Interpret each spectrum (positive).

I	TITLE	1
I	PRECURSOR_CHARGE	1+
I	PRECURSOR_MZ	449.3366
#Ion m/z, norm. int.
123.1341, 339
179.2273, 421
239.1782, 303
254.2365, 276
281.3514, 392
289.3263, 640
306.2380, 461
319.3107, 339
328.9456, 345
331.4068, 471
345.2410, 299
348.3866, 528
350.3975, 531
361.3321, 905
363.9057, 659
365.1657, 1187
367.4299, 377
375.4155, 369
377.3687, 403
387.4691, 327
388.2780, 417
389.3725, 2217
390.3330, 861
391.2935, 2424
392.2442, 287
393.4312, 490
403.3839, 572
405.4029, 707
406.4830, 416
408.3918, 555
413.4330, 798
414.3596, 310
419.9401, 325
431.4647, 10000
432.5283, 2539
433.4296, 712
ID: Tentative composition C26H45N2O4+. A better scan would help confirm this. Some main peaks are unassigned, so the spectrum may be mixed. Retention time: 4951 s.

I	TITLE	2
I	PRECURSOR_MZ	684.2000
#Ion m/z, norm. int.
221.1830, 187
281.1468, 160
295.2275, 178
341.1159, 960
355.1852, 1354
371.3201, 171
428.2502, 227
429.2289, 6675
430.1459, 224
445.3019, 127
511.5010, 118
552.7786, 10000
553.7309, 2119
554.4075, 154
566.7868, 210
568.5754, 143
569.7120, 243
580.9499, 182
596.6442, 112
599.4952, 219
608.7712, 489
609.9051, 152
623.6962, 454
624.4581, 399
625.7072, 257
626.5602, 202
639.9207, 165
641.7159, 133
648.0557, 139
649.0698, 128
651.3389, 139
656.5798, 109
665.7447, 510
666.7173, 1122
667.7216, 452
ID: Reads as siloxane background ion. A better scan would help confirm this. Retention time: 4958 s.

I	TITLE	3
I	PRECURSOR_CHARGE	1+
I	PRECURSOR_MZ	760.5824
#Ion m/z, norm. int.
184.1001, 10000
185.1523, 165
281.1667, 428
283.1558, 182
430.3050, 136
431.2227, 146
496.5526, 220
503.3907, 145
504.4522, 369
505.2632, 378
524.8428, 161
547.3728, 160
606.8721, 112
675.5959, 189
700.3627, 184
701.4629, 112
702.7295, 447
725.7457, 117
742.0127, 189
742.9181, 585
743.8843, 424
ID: Tentative composition C42H83NO8P+. Retention time: 4967 s.

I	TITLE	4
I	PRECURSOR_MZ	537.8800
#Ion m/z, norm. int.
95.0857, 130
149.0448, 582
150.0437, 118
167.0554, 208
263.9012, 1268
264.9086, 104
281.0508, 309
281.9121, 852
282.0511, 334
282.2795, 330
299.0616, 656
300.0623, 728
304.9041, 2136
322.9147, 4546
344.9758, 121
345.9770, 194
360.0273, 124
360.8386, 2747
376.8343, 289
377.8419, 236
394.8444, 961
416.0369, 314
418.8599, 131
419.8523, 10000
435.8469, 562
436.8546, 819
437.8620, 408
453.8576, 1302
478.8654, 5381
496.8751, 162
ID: Reads as inorganic or metal-containing ion. Retention time: 4968 s.

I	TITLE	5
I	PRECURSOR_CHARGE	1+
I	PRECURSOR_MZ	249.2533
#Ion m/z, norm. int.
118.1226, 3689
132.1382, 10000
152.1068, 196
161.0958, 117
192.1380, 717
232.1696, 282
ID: By mass alone: 132.1382 C7H18NO+, 118.1226 C6H16NO+. No formula scored well. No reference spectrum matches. Retention time: 4971 s.

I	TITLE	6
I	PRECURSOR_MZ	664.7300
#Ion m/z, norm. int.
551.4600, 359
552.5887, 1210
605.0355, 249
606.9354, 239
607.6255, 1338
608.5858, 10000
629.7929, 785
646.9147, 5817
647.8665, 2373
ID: Reads as inorganic or metal-containing ion. A better scan would help confirm this. Retention time: 4974 s.

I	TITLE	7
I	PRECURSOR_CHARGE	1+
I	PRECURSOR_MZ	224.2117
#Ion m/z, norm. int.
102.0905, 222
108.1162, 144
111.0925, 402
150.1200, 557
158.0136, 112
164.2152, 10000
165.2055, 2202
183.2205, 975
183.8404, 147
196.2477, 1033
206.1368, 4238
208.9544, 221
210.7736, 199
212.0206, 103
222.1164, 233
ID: Composition C13H26N3+; not identified further. A better scan would help confirm this. Some main peaks are unassigned, so the spectrum may be mixed. Retention time: 4975 s.

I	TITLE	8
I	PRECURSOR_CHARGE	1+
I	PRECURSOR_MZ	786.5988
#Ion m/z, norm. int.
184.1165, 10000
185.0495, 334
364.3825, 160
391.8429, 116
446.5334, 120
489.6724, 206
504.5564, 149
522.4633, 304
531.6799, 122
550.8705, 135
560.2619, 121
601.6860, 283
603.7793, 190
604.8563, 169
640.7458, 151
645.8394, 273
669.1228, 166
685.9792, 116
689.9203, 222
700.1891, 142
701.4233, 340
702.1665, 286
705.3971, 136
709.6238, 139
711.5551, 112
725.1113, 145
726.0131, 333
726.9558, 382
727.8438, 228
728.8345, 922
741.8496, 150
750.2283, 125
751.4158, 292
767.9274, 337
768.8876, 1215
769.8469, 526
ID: Tentative composition C44H85NO8P+. Some main peaks are unassigned, so the spectrum may be mixed. Retention time: 4977 s.

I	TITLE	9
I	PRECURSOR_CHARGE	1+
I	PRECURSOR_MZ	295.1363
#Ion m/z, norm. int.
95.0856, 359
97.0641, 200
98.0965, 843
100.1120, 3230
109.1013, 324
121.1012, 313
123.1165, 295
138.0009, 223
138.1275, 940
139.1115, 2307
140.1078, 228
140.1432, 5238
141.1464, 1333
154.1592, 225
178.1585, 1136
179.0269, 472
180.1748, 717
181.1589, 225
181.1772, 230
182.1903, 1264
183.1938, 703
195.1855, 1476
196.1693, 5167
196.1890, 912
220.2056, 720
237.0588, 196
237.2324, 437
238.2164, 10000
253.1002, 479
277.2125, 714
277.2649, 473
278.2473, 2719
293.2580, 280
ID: By mass alone: 100.1120 C6H14N+, 98.0965 C6H12N+. No formula scored well. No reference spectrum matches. Retention time: 4978 s.

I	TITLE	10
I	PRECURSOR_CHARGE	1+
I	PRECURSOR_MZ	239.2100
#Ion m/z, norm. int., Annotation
98.0964, 452, C6H12N+
100.1122, 64, 
116.9679, 479, 
117.9713, 183, 
124.1120, 717, C8H14N+
125.0959, 446, C8H13O+
126.1277, 402, C8H16N+
127.1308, 246, 
138.0005, 246, 
138.1277, 587, C9H16N+
139.1116, 585, C9H15O+
139.1230, 262, C8H15N2+
140.1070, 61, 
140.1262, 180, 
140.1426, 53, 
142.1224, 62, 
156.0106, 71, 
156.1383, 107, 
162.0003, 151, 
164.1433, 729, C11H18N+ (loss of C3H9NO)
165.1276, 99, 
166.1584, 60, 
167.1626, 72, 
178.1588, 304, C12H20N+ (loss of C2H7NO)
179.0269, 260, 
179.1514, 77, 
180.9949, 191, 
182.1537, 3569, C11H20NO+ (loss of C3H7N)
195.0355, 110, 
196.0392, 352, 
196.1694, 1072, C12H22NO+ (loss of C2H5N)
197.0405, 655, 
221.2010, 828, C14H25N2+ (loss of H2O)
222.1850, 1384, C14H24NO+ (loss of NH3)
237.1965, 75, 
239.2115, 10000, precursor
ID: Likely formula C14H26N2O ([M+H]+, ion C14H27N2O+). Retention time: 4988 s.

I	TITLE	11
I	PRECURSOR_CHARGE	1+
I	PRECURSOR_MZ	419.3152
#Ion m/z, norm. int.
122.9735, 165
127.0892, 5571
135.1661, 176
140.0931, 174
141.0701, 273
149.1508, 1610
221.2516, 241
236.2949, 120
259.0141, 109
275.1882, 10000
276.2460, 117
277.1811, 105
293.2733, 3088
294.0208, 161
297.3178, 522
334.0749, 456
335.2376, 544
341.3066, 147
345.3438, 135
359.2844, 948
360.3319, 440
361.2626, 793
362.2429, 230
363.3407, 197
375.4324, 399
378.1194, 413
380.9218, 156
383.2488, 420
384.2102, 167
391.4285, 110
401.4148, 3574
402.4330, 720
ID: Tentative composition C26H43O4+. A better scan would help confirm this. Some main peaks are unassigned, so the spectrum may be mixed. Retention time: 4994 s.

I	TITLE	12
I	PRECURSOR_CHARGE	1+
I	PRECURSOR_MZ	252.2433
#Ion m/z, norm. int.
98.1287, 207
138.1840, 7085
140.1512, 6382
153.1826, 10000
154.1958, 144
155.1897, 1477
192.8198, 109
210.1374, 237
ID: Composition C15H30N3+; not identified further. A better scan would help confirm this. Some main peaks are unassigned, so the spectrum may be mixed. Retention time: 4999 s.

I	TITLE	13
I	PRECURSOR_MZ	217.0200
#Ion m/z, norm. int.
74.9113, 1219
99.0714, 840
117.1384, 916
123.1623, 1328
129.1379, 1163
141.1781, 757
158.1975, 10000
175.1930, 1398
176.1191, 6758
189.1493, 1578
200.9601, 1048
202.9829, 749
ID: No formula scored well. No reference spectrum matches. Retention time: 5001 s.

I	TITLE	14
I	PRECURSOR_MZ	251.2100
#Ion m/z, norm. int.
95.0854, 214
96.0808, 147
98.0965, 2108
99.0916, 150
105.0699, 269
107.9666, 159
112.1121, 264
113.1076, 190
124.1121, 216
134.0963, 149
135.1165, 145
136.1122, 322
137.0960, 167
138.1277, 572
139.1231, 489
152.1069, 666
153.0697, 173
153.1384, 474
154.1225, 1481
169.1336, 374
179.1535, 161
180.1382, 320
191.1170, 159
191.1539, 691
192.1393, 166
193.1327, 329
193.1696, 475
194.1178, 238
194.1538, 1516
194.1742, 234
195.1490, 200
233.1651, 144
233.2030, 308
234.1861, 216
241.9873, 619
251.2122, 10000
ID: Candidate ion formulas, none certain: C15H27N2O+ 0.86. The first would be C15H26N2O as [M+H]+. If C15H27N2O+: fragments: 234.1861 C15H24NO+, 195.1490 C11H19N2O+, 194.1538 C12H20NO+, 193.1696 C12H21N2+, 193.1327 C11H17N2O+, 192.1393 C12H18NO+, 191.1539 C12H19N2+, 180.1382 C11H18NO+, 179.1535 C11H19N2+, 169.1336 C9H17N2O+, 154.1225 C9H16NO+, 153.1384 C9H17N2+, 152.1069 C9H14NO+, 139.1231 C8H15N2+, 138.1277 C9H16N+, 137.0960 C9H13O+, 136.1122 C9H14N+, 135.1165 C10H15+, 134.0963 C9H12N+, 124.1121 C8H14N+, 113.1076 C6H13N2+, 112.1121 C7H14N+, 105.0699 C8H9+, 99.0916 C5H11N2+, 98.0965 C6H12N+, 96.0808 C6H10N+, 95.0854 C7H11+. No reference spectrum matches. Retention time: 5003 s.

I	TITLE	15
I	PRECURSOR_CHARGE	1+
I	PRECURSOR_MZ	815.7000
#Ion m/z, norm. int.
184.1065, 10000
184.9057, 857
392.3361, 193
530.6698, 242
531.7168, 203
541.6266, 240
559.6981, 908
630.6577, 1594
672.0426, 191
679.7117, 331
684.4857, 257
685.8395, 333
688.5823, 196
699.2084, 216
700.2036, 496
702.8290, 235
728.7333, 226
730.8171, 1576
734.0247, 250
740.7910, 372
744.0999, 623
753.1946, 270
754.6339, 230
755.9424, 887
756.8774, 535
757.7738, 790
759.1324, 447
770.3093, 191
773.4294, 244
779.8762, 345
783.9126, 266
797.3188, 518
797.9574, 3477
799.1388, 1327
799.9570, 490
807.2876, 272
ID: Tentative composition C47H96N2O6P+. Some main peaks are unassigned, so the spectrum may be mixed. Retention time: 5005 s.

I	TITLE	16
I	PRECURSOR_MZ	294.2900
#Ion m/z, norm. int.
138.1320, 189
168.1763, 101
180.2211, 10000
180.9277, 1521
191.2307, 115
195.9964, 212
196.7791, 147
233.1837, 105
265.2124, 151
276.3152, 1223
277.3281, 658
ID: Composition C18H36N3+; not identified further. A better scan would help confirm this. Some main peaks are unassigned, so the spectrum may be mixed. Retention time: 5008 s.

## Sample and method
Organism or sample type: Homo sapiens
MS platform: LTQ Orbitrap Velos
Preparation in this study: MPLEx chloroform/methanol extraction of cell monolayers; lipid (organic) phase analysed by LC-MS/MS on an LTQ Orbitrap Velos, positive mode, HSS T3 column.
Run details: treatment: icMERS-CoV infection; material: primary human airway epithelial cells; method: lipidomics LC-MS/MS positive mode, HSS T3 column, LTQ Orbitrap Velos; time: 0 h
Study: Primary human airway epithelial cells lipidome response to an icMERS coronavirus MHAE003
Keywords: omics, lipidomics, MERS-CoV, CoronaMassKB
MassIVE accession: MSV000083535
